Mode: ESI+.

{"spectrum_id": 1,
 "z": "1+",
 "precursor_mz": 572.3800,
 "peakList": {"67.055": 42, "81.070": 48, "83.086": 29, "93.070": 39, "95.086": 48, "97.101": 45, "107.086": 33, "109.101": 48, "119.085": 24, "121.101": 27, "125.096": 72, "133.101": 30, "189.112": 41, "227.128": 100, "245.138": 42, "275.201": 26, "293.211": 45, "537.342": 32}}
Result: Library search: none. Formula candidates: C30H54NO9+, score 0.38. Losses from the precursor: H2O + NH3 to 537.342. Small ions: 133.101 C10H13+, 121.101 C9H13+, 119.085 C9H11+, 109.101 C8H13+, 107.086 C8H11+, 97.101 C7H13+, 95.086 C7H11+, 93.070 C7H9+, 83.086 C6H11+, 81.070 C6H9+, 67.055 C5H7+. Retention time: 317 s.

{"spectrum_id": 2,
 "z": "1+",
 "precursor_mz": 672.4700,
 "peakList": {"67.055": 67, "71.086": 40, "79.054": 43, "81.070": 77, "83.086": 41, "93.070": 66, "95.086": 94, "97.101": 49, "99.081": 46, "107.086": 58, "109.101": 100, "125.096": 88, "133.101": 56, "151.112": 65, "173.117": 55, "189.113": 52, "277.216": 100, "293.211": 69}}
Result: Best ion formula, uncertain: C36H66NO10+. (p = 0.50). Retention time: 321 s.
Peak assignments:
  293.211 = C18H29O3+
  277.216 = C18H29O2+
  189.113 = C9H17O4+
  173.117 = C9H17O3+
  151.112 = C10H15O+
  133.101 = C10H13+
  125.096 = C8H13O+
  109.101 = C8H13+
  107.086 = C8H11+
  99.081 = C6H11O+
  97.101 = C7H13+
  95.086 = C7H11+
  93.070 = C7H9+
  83.086 = C6H11+
  81.070 = C6H9+
  79.054 = C6H7+
  71.086 = C5H11+
  67.055 = C5H7+

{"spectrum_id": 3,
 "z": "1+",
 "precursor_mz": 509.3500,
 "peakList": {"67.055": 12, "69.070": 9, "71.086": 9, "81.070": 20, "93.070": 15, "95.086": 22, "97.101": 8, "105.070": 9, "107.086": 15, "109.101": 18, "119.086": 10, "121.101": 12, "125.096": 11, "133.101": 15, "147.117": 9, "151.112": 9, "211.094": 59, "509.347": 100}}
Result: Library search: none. Formula: undetermined. Small ions: 147.117 C11H15+, 133.101 C10H13+, 121.101 C9H13+, 119.086 C9H11+, 109.101 C8H13+, 107.086 C8H11+, 105.070 C8H9+, 97.101 C7H13+, 95.086 C7H11+, 93.070 C7H9+, 81.070 C6H9+, 71.086 C5H11+, 69.070 C5H9+, 67.055 C5H7+. Retention time: 319 s.

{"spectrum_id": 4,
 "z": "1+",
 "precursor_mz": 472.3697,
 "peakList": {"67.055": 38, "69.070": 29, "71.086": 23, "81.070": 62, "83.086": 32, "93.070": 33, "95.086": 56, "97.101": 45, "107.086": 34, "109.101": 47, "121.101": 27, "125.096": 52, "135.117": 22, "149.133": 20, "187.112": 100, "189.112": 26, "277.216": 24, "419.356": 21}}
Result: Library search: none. Formula: undetermined. Small ions: 149.133 C11H17+, 135.117 C10H15+, 121.101 C9H13+, 109.101 C8H13+, 107.086 C8H11+, 97.101 C7H13+, 95.086 C7H11+, 93.070 C7H9+, 83.086 C6H11+, 81.070 C6H9+, 71.086 C5H11+, 69.070 C5H9+, 67.055 C5H7+. Retention time: 320 s.

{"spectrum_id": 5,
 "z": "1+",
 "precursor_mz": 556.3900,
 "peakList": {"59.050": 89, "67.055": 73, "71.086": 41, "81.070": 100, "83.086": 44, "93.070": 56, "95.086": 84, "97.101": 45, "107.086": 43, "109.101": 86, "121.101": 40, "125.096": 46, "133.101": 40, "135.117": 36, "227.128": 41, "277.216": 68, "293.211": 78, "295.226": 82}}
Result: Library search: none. Formula: undetermined. Small ions: 135.117 C10H15+, 133.101 C10H13+, 121.101 C9H13+, 109.101 C8H13+, 107.086 C8H11+, 97.101 C7H13+, 95.086 C7H11+, 93.070 C7H9+, 83.086 C6H11+, 81.070 C6H9+, 71.086 C5H11+, 67.055 C5H7+, 59.050 C3H7O+. Retention time: 321 s.

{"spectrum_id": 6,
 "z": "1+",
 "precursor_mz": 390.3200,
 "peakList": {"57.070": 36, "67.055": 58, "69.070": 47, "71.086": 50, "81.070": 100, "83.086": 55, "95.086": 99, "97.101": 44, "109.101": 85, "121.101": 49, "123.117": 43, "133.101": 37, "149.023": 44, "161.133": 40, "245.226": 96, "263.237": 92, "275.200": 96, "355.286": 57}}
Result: Likely the lipid MG 18:1;O (C21H40O5, [M+NH4]+). (p = 0.74). Retention time: 322 s.
Peak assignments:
  355.286 = C21H39O4+ (loss of H2O + NH3)
  263.237 = C18H31O+
  245.226 = C18H29+
  161.133 = C12H17+
  133.101 = C10H13+
  123.117 = C9H15+
  121.101 = C9H13+
  109.101 = C8H13+
  97.101 = C7H13+
  95.086 = C7H11+
  83.086 = C6H11+
  81.070 = C6H9+
  71.086 = C5H11+
  69.070 = C5H9+
  67.055 = C5H7+
  57.070 = C4H9+

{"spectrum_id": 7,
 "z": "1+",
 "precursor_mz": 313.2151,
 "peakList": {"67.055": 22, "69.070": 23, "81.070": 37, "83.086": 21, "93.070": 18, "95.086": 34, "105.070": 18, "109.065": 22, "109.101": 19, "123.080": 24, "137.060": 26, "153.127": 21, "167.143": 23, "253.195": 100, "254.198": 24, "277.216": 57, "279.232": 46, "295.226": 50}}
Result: Best ion formula, uncertain: C21H29O2+. A better scan would help confirm this. (p = 0.74). Retention time: 320 s.
Peak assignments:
  253.195 = C19H25+ (loss of C2H4O2)
  167.143 = C11H19O+
  153.127 = C10H17O+
  137.060 = C8H9O2+
  123.080 = C8H11O+
  109.101 = C8H13+
  109.065 = C7H9O+
  105.070 = C8H9+
  95.086 = C7H11+
  93.070 = C7H9+
  83.086 = C6H11+
  81.070 = C6H9+
  69.070 = C5H9+
  67.055 = C5H7+

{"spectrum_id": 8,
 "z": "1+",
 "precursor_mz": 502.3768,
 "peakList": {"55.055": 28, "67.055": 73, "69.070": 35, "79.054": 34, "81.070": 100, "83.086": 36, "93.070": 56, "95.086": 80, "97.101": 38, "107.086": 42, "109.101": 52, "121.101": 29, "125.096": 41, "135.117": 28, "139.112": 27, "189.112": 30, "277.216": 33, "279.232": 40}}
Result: Ion C27H52NO7+, likely [M+NH4]+ of C27H48O7; structure open. (p = 0.76). Retention time: 318 s.
Peak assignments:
  279.232 = C18H31O2+
  189.112 = C9H17O4+
  139.112 = C9H15O+
  135.117 = C10H15+
  125.096 = C8H13O+
  121.101 = C9H13+
  109.101 = C8H13+
  107.086 = C8H11+
  97.101 = C7H13+
  95.086 = C7H11+
  93.070 = C7H9+
  83.086 = C6H11+
  81.070 = C6H9+
  79.054 = C6H7+
  69.070 = C5H9+
  67.055 = C5H7+
  55.055 = C4H7+

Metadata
MS platform: Q Exactive
Run type: medium control
Material: bedding
Project: ONR RatStudy
